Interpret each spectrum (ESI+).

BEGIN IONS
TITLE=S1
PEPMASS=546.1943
119.050 25
147.044 999 C9H7O2+
148.046 76
149.074 198 C5H13N2OS+
218.081 141 C12H12NO3+
261.127 159
295.111 159
407.162 68
416.130 71 C17H26N3O5S2+
528.183 56 C23H34N3O7S2+
END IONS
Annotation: Likely formula C23H35N3O8S2 ([M+H]+, ion C23H36N3O8S2+). Estimated probability 0.79. Eluted at 201 s.
Candidates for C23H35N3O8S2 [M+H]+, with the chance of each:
CC(C)(CO)C(O)C(=O)NCCC(=O)NCCSC(=O)CC(SCC(N)C(=O)O)c1ccc(O)cc1 (in silico) (13%)
other (87%)

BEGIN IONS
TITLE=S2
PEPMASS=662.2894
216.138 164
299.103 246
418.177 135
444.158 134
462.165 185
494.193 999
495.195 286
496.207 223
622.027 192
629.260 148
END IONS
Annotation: Ranked ion formulas (unconfirmed): C36H44N3O7S+ (score 0.12, explains 82%). Eluted at 273 s.

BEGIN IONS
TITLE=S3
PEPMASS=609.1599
145.028 112 C9H5O2+
147.044 309 C9H7O2+
148.044 42
149.058 42
177.055 999 C10H9O3+
178.057 151
287.056 73
305.102 44 C16H17O6+
317.065 37
323.113 59 C16H19O7+
END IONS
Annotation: Tentative composition C31H29O13+. Estimated probability 0.72. Eluted at 322 s.

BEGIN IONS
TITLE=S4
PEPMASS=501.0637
137.059 45 C8H9O2+
303.050 999 C15H11O7+
304.051 235
325.031 298 C15H10NaO7+
359.005 57
377.017 340
378.024 58
395.028 388
396.034 106
501.063 64 precursor
END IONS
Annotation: [M+Na]+ of C21H18O13; a weak lead is Quercetin-3-O-glucuronide, O=C(O)C1OC(Oc2c(-c3ccc(O)c(O)c3)oc3cc(O)cc(O)c3c2=O)C(O)C(O)C1O or something close to it. Likely class: Flavonoids. Estimated probability 0.62. Eluted at 230 s.
Candidates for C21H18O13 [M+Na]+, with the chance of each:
Quercetin-3-O-glucuronide, O=C(O)C1OC(Oc2c(-c3ccc(O)c(O)c3)oc3cc(O)cc(O)c3c2=O)C(O)C(O)C1O (29%)
Hypolaetin 8-glucuronide, O=C(O)C1OC(Oc2c(O)cc(O)c3c(=O)cc(-c4ccc(O)c(O)c4)oc23)C(O)C(O)C1O (7%)
O=C(O)C1OC(Oc2cc3oc(-c4ccc(O)c(O)c4)cc(=O)c3c(O)c2O)C(O)C(O)C1O (5%)
other (59%)

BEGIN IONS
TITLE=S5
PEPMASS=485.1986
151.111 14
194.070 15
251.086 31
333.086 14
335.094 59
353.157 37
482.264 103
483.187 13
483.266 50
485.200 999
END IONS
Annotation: The ion is C21H34NaO11+. This ion alone may not settle the call. Eluted at 218 s.

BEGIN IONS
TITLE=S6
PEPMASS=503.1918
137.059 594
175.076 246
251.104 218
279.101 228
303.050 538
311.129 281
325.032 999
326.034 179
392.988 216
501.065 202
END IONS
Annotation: The ion is C26H31O10+. This scan alone may not settle the call. Eluted at 228 s.

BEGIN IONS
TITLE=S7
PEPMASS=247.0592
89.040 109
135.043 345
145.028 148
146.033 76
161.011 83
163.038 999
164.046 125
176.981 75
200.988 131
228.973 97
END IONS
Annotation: Tentative composition C13H11O5+. May be an in-source fragment. Eluted at 137 s.

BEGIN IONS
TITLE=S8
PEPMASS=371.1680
117.034 52 C8H5O+
135.045 183 C8H7O2+
145.029 151 C9H5O2+
163.039 999 C9H7O3+
164.045 88
231.017 53
237.008 42
255.021 57
273.028 135
371.167 113 precursor
END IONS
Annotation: Likely formula C16H28O8 ([M+Na]+, ion C16H28NaO8+). This scan alone may not settle the call. Estimated probability 0.74. Eluted at 133 s.

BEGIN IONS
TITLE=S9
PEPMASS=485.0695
287.055 999 C15H11O6+
288.058 212
289.058 33
309.036 247 C15H10NaO6+
310.040 57
343.014 82
361.022 371
362.026 69
379.034 423
380.036 97
END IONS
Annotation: [M+Na]+ of C21H18O12; a weak lead is Luteolin 7-glucuronide, O=C(O)C1OC(Oc2cc(O)c3c(=O)cc(-c4ccc(O)c(O)c4)oc3c2)C(O)C(O)C1O or something close to it. Likely class: Flavonoids. Estimated probability 0.62. Eluted at 241 s.
Candidates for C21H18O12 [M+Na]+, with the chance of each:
Scutellarein-7-glucuronide, O=C(O)C1OC(Oc2cc3oc(-c4ccc(O)cc4)cc(=O)c3c(O)c2O)C(O)C(O)C1O (26%)
Luteolin 7-glucuronide, O=C(O)C1OC(Oc2cc(O)c3c(=O)cc(-c4ccc(O)c(O)c4)oc3c2)C(O)C(O)C1O (6%)
Kaempferol 3-glucuronide, O=C(O)C1OC(Oc2c(-c3ccc(O)cc3)oc3cc(O)cc(O)c3c2=O)C(O)C(O)C1O (6%)
other (62%)

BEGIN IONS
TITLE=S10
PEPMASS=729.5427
95.085 54 C7H11+
183.042 144 C5H12O5P+
263.235 57
267.270 76
337.274 63 C21H37O3+
600.504 259
601.513 114
603.534 999 C39H71O4+
604.539 478
605.541 80
END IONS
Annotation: [M+H]+ of C41H77O8P; a weak lead is CCCCCC=CCC=CCCCCCCCC(=O)OC(COC(=O)CCCCCCCCCCCCCCCCC)COP(=O)(O)OCC or something close to it. Estimated probability 0.63. Eluted at 538 s.
Candidates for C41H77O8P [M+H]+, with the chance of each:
CCCCCC=CCC=CCCCCCCCC(=O)OC(COC(=O)CCCCCCCCCCCCCCCCC)COP(=O)(O)OCC (63%)
other (37%)

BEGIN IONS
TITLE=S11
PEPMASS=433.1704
107.085 139 C8H11+
121.065 204 C8H9O+
123.117 221 C9H15+
127.041 199
133.099 256
149.096 999 C10H13O+
151.111 184 C10H15O+
167.107 567 C10H15O2+
185.116 178 C10H17O3+
231.051 204
END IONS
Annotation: Tentative composition C19H29O11+. Estimated probability 0.85. Eluted at 209 s.

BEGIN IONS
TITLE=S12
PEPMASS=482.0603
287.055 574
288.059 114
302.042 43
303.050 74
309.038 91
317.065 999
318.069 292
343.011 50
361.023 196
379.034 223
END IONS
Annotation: Reads as metal adduct ion. Estimated probability 0.57. Eluted at 241 s.

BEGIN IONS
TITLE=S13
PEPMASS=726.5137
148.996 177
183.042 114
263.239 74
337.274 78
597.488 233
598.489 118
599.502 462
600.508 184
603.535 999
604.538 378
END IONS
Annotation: [M+H]+ of C41H73O8P; a weak lead is CCC=CCC=CCC=CCCCCCC(=O)OC(COC(=O)CCCCCCCCCC=CCCCCCCCC)COP(=O)(O)OCC or something close to it. The selected precursor is its M+1 isotope peak. Estimated probability 0.51. Eluted at 629 s.

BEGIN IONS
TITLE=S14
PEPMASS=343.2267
83.050 531 C5H7O+
109.101 60 C8H13+
121.100 46 C9H13+
137.059 999 C8H9O2+
138.063 102
163.075 82 C10H11O2+
175.074 44
177.090 221 C11H13O2+
189.089 78
245.152 182
END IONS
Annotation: Likely formula C22H30O3 ([M+H]+, ion C22H31O3+). Likely class: Prenol lipids. Estimated probability 0.86. Eluted at 405 s.
Candidates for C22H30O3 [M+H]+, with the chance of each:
Grifolinone A, CC(C)=CC(=O)CC(C)=CCCC(C)=CCc1c(O)cc(C)cc1O (10%)
CC(C)=CC(=O)CC(C)=CCCC1(C)CCc2cc(O)c(C)cc2O1 (in silico) (5%)
other (85%)

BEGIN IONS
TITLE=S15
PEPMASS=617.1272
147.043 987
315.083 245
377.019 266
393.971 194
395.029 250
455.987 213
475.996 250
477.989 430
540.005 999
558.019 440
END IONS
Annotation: The ion is C30H26NaO13+. This ion alone may not settle the call. Much of the strong signal is not assigned to this ion. Eluted at 306 s.

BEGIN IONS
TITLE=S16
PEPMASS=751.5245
148.997 999 C2H7NaO4P+
184.074 225 C9H12O4+•
467.255 174
576.508 207
603.536 202 C39H71O4+
604.538 122
625.516 487
626.519 278
748.502 174
751.525 695 precursor
END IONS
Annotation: Likely formula C41H77O8P ([M+Na]+, ion C41H77NaO8P+). Likely class: Glycerophospholipids. Estimated probability 0.94. Eluted at 575 s.
Candidates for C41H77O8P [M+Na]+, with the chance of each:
CCCCCCCCC=CCCCCCCCC(=O)OCC(COP(=O)(O)OCC)OC(=O)CCCCCCCC=CCCCCCCCC (30%)
CCCCCCCCC=CCCCCCCCC(=O)OCC(COP(=O)(OC)OC)OC(=O)CCCCCCCC=CCCCCCCCC (7%)
other (63%)

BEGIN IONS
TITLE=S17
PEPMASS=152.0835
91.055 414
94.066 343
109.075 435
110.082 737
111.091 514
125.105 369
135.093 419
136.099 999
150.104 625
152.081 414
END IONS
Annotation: No annotation. Eluted at 788 s.

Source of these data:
Source given for the study: food metagenome
Acquired on: maXis
Method: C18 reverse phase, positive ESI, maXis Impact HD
Material: food
Extract: ethanol-water
Title: GFOP - Food - Plate1-26;28
MassIVE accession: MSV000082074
